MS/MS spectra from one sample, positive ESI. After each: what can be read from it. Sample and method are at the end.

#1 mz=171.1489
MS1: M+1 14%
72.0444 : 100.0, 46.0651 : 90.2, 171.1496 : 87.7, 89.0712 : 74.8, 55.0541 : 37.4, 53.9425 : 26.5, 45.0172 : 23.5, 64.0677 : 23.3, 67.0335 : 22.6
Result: [M+H]+ of C9H18N2O, probably 3-Cyclohexyl-1,1-dimethylurea, CN(C)C(=O)NC1CCCCC1. RT 5.3 min. CE 50.
Possible structures for C9H18N2O [M+H]+ (probability): 3-Cyclohexyl-1,1-dimethylurea, CN(C)C(=O)NC1CCCCC1 0.89; something else 0.11

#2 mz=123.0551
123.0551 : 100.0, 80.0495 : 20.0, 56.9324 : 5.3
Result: Precursor loses HNCO to 80.0495. Likely formula C6H6N2O ([M+H]+, ion C6H7N2O+). This scan alone may not settle the call. RT 5.3 min. CE 50.
Possible structures for C6H6N2O [M+H]+ (probability): Nicotinamide, NC(=O)c1cccnc1 0.30; Isonicotinamide, NC(=O)c1ccncc1 0.27; something else 0.43

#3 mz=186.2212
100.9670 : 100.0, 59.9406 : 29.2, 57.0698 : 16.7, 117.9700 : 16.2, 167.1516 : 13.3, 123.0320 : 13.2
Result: Best ion formula, uncertain: C12H28N+. Some main peaks are unassigned, so the spectrum may be mixed. The spectrum may be mixed. RT 5.3 min. CE 50.

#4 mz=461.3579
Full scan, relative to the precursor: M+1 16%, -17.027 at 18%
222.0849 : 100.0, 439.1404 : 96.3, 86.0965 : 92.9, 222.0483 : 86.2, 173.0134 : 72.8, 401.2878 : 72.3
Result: The ion is C24H49N2O6+. This scan alone may not settle the call. RT 5.3 min. CE 50.

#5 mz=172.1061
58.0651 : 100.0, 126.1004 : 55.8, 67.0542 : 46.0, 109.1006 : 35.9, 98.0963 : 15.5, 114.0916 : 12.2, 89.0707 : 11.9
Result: Precursor loses CH2O2 to 126.1004. The spectrum may be mixed. RT 5.3 min. CE 50.

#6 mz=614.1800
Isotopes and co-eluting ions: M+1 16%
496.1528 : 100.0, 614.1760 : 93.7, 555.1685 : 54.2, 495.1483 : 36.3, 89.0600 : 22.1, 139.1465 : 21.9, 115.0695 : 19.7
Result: Candidate ion formulas, none certain: C18H37N3O18P+ 0.25. RT 5.3 min. CE 50.

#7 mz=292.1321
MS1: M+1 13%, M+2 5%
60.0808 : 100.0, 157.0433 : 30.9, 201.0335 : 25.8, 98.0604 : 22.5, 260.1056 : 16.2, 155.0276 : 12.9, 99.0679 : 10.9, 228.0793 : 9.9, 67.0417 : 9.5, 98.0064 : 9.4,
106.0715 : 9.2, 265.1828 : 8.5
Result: Precursor loses CH4O to 260.1056. Candidate ion formulas, none certain: C11H22N3O4S+ 0.80. The first would be C11H21N3O4S as [M+H]+. Under C11H22N3O4S+: peaks explained: 260.1056 C10H18N3O3S+, 157.0433 C6H9N2OS+, 98.0604 C5H8NO+, 60.0808 C3H10N+. RT 5.3 min. CE 50.

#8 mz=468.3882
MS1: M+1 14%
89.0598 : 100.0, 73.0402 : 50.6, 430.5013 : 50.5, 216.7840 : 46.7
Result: Best ion formula, uncertain: C24H54NO7+. This scan alone may not settle the call. Some main peaks are unassigned, so the spectrum may be mixed. RT 5.3 min. CE 50.

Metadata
Acquired on: Thermo Orbitrap Exploris 240
Sample: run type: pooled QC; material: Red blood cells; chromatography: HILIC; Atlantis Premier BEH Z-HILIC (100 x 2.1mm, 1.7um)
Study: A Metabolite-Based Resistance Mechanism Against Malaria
